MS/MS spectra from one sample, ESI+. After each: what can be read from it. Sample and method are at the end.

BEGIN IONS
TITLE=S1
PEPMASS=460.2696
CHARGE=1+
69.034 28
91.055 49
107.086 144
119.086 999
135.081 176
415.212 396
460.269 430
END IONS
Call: No annotation. It comes off at 4.1 min.

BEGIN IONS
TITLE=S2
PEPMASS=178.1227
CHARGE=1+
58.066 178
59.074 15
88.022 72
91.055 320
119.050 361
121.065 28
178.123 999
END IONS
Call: Unknown. It comes off at 4.1 min.

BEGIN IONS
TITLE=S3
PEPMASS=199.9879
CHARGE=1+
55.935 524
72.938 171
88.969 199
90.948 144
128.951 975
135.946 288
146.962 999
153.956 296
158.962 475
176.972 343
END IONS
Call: Likely inorganic or metal-containing ion. Estimated probability 0.80. It comes off at 4.1 min.

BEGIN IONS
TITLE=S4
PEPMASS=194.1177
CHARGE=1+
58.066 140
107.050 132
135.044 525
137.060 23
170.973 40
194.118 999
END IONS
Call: Unknown. It comes off at 4.1 min.

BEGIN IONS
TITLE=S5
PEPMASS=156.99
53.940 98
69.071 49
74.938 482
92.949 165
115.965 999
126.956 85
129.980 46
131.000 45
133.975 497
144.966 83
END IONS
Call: Likely inorganic or metal-containing ion. Estimated probability 0.80. It comes off at 4.1 min.

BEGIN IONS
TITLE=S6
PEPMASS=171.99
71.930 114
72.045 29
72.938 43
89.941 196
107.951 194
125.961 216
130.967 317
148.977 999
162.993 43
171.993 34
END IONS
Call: Likely inorganic or metal-containing ion. Estimated probability 0.80. It comes off at 4.1 min.

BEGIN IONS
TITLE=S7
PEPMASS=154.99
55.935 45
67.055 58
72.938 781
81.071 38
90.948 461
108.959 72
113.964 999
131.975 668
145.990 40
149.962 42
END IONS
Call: Likely inorganic or metal-containing ion. Estimated probability 0.80. It comes off at 4.1 min.

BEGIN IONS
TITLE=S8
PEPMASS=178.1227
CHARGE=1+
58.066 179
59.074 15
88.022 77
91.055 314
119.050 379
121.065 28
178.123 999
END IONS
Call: No annotation. It comes off at 4.1 min.

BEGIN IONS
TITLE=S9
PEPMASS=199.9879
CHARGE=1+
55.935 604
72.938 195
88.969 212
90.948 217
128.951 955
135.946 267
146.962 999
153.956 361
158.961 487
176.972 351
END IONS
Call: Likely inorganic or metal-containing ion. Estimated probability 0.80. It comes off at 4.1 min.

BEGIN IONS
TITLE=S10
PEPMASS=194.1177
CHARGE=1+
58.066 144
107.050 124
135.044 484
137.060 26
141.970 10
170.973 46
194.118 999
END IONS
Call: No annotation. It comes off at 4.1 min.

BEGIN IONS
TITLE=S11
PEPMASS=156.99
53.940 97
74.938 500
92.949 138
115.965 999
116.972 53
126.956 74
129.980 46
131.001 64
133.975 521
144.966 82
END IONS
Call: Likely inorganic or metal-containing ion. Estimated probability 0.80. It comes off at 4.1 min.

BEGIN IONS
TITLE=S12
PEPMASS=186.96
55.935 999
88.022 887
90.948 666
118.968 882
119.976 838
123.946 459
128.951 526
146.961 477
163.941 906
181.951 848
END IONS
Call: Likely inorganic or metal-containing ion. Estimated probability 0.80. It comes off at 4.1 min.

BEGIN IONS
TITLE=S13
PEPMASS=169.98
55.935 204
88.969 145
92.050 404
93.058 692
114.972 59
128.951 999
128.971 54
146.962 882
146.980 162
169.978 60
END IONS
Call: Likely inorganic or metal-containing ion. Estimated probability 0.80. It comes off at 4.1 min.

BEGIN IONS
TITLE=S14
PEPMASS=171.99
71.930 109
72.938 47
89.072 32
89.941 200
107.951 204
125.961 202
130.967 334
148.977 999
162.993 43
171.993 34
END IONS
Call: Likely inorganic or metal-containing ion. Estimated probability 0.80. It comes off at 4.1 min.

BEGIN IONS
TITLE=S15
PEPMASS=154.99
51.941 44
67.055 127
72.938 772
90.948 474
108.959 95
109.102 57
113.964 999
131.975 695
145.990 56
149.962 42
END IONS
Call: Likely inorganic or metal-containing ion. Estimated probability 0.80. It comes off at 4.1 min.

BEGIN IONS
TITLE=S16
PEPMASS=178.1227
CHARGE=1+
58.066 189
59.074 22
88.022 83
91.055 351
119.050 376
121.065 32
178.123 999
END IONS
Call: No annotation. It comes off at 4.1 min.

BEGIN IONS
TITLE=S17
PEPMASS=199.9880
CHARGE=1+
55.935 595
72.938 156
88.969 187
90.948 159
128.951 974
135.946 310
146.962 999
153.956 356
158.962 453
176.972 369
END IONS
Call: Likely inorganic or metal-containing ion. Estimated probability 0.80. It comes off at 4.2 min.

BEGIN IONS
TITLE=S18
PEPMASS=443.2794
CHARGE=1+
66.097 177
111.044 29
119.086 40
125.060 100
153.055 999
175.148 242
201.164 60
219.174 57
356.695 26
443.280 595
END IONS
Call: Not annotated. It comes off at 4.2 min.

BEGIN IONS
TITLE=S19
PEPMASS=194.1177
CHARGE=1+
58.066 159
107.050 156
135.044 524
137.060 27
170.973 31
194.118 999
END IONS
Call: Unassigned. It comes off at 4.2 min.

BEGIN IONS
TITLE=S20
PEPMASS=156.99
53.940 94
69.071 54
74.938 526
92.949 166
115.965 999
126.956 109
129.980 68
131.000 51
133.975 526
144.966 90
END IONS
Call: Likely inorganic or metal-containing ion. Estimated probability 0.80. It comes off at 4.2 min.

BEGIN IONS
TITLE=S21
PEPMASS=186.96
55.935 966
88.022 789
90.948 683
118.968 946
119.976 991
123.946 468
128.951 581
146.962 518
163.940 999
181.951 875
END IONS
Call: Likely inorganic or metal-containing ion. Estimated probability 0.80. It comes off at 4.2 min.

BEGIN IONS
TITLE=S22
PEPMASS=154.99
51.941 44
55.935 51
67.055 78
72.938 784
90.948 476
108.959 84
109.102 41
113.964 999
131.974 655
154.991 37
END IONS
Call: Likely inorganic or metal-containing ion. Estimated probability 0.80. It comes off at 4.2 min.

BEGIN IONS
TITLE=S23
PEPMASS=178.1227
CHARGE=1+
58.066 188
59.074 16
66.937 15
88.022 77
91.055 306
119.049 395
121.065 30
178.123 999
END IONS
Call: Unknown. It comes off at 4.2 min.

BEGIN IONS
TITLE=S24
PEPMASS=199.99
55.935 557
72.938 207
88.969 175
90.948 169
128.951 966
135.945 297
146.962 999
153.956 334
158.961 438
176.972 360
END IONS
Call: Likely inorganic or metal-containing ion. Estimated probability 0.80. It comes off at 4.2 min.

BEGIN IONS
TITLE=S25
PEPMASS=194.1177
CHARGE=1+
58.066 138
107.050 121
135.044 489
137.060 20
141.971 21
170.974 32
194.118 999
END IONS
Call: No annotation. It comes off at 4.2 min.

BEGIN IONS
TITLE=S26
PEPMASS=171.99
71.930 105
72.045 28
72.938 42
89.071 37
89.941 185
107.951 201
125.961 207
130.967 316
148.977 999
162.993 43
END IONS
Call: Likely inorganic or metal-containing ion. Estimated probability 0.80. It comes off at 4.2 min.

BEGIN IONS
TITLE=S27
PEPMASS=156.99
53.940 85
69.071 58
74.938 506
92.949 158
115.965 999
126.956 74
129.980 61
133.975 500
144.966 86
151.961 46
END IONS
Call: Likely inorganic or metal-containing ion. Estimated probability 0.80. It comes off at 4.2 min.

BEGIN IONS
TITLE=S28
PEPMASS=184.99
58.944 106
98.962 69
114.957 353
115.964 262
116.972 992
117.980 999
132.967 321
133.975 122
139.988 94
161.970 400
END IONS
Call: Likely inorganic or metal-containing ion. Estimated probability 0.80. It comes off at 4.2 min.

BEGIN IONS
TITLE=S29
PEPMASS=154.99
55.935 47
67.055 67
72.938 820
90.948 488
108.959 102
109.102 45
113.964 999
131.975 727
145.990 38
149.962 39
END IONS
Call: Likely inorganic or metal-containing ion. Estimated probability 0.80. It comes off at 4.2 min.

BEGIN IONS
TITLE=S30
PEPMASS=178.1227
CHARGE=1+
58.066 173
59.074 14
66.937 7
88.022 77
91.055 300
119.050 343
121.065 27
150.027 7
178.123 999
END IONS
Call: Unassigned. It comes off at 4.2 min.

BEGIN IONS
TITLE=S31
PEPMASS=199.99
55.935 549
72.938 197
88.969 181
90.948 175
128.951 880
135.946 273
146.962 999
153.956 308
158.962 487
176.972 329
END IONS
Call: Likely inorganic or metal-containing ion. Estimated probability 0.80. It comes off at 4.2 min.

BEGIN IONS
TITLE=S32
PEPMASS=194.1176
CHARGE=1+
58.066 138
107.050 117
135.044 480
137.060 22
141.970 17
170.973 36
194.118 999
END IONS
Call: No annotation. It comes off at 4.2 min.

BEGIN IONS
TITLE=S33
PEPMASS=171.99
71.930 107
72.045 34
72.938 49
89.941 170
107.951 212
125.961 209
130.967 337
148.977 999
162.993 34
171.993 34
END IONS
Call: Likely inorganic or metal-containing ion. Estimated probability 0.80. It comes off at 4.2 min.

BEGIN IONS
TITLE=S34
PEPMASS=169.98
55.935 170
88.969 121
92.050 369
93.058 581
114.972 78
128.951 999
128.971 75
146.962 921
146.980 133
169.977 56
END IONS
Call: Likely inorganic or metal-containing ion. Estimated probability 0.80. It comes off at 4.2 min.

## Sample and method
Source: Arthrinium phaeospermum
Acquired on: Q Exactive Plus
Preparation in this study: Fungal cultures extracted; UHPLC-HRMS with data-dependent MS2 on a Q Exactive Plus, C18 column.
Method: UHPLC-HRMS ddMS2 C18 Q Exactive Plus
Dataset: environmental fungi dataset 01
Accession: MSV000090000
